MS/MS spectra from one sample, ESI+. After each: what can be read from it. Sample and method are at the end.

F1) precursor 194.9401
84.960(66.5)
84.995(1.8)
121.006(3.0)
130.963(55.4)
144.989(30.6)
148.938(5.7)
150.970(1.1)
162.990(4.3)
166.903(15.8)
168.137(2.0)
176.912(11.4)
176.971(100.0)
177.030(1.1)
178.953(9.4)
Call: Likely inorganic or metal-containing ion. This scan alone may not settle the call. Confidence 0.78. Observed at 0.3 min.

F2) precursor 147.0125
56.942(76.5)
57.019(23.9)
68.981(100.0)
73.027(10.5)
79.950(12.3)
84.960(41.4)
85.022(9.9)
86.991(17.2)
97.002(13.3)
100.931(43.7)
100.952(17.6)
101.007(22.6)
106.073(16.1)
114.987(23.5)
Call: Likely inorganic or metal-containing ion. Confidence 0.80. Observed at 0.3 min.

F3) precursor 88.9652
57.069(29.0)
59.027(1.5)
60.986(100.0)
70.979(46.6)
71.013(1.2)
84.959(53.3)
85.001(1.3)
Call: Likely inorganic or metal-containing ion. Confidence 0.80. Observed at 0.4 min.

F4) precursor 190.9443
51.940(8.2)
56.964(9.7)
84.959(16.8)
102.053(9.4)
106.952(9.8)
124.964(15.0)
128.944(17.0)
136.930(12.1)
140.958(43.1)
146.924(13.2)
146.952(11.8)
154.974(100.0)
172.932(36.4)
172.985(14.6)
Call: Likely inorganic or metal-containing ion. Confidence 0.80. Observed at 0.4 min.

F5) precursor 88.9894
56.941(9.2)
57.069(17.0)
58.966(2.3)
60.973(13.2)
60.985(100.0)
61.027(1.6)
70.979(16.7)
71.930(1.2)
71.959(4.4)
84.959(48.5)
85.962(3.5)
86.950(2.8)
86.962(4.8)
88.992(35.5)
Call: Likely inorganic or metal-containing ion. Confidence 0.80. Observed at 0.4 min.

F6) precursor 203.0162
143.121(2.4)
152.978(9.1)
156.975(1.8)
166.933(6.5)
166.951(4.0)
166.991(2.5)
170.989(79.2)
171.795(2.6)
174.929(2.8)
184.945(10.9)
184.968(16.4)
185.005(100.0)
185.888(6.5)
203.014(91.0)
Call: Likely inorganic or metal-containing ion. This scan alone may not settle the call. Confidence 0.77. Observed at 0.4 min.

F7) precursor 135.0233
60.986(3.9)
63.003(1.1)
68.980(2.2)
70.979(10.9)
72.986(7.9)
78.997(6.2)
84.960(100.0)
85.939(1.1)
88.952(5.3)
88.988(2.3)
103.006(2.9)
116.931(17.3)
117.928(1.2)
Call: Likely inorganic or metal-containing ion. Confidence 0.80. Observed at 0.6 min.

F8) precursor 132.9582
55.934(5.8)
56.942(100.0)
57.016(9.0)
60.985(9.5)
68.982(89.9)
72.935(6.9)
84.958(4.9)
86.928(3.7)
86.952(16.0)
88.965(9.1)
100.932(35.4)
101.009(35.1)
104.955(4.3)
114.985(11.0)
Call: Likely inorganic or metal-containing ion. Confidence 0.80. Observed at 0.6 min.

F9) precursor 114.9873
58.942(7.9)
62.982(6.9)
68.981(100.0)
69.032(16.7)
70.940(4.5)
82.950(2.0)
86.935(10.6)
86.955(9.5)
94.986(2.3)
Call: Likely inorganic or metal-containing ion. Confidence 0.80. Observed at 0.6 min.

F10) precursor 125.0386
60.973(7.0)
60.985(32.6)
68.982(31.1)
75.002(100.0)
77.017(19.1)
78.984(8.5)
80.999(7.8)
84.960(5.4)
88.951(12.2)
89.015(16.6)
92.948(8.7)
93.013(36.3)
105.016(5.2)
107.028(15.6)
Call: Likely aluminium adduct ion: AlC2H10O4+. Confidence 0.68. Observed at 0.6 min.

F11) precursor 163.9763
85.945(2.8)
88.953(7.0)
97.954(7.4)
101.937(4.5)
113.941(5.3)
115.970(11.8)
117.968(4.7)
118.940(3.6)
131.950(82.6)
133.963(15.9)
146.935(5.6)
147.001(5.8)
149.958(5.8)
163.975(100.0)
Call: Likely inorganic or metal-containing ion. Confidence 0.80. Observed at 0.6 min.

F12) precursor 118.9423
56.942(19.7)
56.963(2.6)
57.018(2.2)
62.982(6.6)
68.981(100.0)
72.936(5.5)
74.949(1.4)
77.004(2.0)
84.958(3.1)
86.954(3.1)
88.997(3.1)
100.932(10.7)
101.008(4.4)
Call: Likely inorganic or metal-containing ion. Confidence 0.80. Observed at 0.6 min.

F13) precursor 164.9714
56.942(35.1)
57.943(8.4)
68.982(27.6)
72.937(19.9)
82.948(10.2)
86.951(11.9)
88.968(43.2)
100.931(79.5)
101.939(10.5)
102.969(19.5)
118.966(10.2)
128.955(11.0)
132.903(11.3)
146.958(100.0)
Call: Likely inorganic or metal-containing ion. Confidence 0.80. Observed at 0.6 min.

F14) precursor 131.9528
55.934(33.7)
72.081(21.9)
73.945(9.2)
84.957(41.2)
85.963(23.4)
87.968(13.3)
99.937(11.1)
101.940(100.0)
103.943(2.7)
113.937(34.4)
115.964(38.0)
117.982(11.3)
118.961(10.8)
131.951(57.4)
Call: Likely inorganic or metal-containing ion. Confidence 0.80. Observed at 0.7 min.

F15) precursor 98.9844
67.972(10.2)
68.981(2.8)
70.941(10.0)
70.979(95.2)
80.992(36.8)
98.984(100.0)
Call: Likely inorganic or metal-containing ion. Confidence 0.80. Observed at 0.7 min.

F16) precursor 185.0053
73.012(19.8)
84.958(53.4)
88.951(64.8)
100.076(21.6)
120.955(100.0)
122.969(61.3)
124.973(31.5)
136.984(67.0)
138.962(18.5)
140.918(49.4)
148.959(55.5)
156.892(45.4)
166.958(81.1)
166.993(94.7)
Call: Likely inorganic or metal-containing ion. This scan alone may not settle the call. Confidence 0.78. Observed at 0.7 min.

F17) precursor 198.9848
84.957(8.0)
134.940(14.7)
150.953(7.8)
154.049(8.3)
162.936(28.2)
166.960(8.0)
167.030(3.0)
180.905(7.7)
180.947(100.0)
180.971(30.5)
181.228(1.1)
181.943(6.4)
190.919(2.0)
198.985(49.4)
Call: Likely inorganic or metal-containing ion. Confidence 0.80. Observed at 0.8 min.

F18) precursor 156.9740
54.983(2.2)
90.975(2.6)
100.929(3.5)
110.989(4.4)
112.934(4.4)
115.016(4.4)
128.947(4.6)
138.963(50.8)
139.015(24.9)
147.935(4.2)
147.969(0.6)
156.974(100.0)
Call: Likely inorganic or metal-containing ion. Confidence 0.80. Observed at 0.8 min.

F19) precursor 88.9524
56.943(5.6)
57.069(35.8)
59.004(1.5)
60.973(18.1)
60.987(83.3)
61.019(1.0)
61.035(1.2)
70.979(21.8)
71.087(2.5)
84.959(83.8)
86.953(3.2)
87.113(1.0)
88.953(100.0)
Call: Likely inorganic or metal-containing ion. Confidence 0.80. Observed at 0.8 min.

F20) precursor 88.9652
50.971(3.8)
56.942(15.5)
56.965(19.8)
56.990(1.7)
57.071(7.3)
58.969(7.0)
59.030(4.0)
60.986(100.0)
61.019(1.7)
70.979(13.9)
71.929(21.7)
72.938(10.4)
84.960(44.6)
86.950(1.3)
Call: Likely inorganic or metal-containing ion. Confidence 0.80. Observed at 0.8 min.

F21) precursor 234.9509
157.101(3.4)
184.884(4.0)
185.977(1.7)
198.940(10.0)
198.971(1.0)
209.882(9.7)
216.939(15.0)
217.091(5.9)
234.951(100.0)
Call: Likely inorganic or metal-containing ion. This scan alone may not settle the call. Confidence 0.78. Observed at 0.9 min.

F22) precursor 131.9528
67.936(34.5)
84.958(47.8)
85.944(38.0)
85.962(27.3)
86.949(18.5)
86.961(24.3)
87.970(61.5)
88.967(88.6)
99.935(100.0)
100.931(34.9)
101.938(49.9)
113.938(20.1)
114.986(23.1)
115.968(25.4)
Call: Likely inorganic or metal-containing ion. This scan alone may not settle the call. Confidence 0.78. Observed at 1.0 min.

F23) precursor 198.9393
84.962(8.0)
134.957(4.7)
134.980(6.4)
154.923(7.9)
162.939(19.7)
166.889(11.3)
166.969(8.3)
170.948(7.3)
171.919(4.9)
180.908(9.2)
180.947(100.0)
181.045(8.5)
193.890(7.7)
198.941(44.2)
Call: Likely inorganic or metal-containing ion. This scan alone may not settle the call. Confidence 0.75. Observed at 1.1 min.

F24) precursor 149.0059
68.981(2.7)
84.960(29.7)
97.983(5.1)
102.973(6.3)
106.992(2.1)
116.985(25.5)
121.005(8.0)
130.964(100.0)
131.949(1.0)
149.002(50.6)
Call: Likely inorganic or metal-containing ion. Confidence 0.80. Observed at 1.1 min.

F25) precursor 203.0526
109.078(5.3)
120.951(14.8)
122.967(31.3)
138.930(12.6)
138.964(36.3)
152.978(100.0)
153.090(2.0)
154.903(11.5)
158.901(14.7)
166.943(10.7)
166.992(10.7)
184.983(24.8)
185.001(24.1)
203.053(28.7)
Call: Ion formula probably C6H12NaO6+. This ion alone may not settle the call. Some main peaks are unassigned, so the spectrum may be mixed. Observed at 1.2 min.

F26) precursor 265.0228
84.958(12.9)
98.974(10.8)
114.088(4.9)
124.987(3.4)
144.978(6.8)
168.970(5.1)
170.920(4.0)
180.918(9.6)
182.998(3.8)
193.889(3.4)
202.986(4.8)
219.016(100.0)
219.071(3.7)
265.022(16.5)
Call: Likely metal adduct ion. Confidence 0.61. Observed at 1.2 min.

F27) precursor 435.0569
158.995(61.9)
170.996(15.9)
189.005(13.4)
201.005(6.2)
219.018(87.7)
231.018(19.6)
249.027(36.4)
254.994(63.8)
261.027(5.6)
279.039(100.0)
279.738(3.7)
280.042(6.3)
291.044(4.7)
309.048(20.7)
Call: Likely metal adduct ion. Confidence 0.52. Observed at 1.2 min.

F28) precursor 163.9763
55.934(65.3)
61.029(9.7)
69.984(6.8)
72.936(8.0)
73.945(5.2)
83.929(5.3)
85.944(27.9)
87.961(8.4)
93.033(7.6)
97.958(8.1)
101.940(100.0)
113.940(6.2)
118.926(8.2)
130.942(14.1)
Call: Likely inorganic or metal-containing ion. Confidence 0.80. Observed at 1.4 min.

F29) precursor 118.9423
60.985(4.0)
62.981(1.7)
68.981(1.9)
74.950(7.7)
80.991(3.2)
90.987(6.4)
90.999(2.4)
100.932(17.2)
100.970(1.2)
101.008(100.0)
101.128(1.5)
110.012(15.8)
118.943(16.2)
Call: Likely inorganic or metal-containing ion. Confidence 0.80. Observed at 1.4 min.

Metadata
Acquired on: 6545 Q-TOF LC/MS
Study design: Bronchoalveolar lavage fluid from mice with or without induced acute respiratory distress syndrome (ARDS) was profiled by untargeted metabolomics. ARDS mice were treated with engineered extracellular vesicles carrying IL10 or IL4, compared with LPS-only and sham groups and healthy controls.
Run type: blank
Dataset: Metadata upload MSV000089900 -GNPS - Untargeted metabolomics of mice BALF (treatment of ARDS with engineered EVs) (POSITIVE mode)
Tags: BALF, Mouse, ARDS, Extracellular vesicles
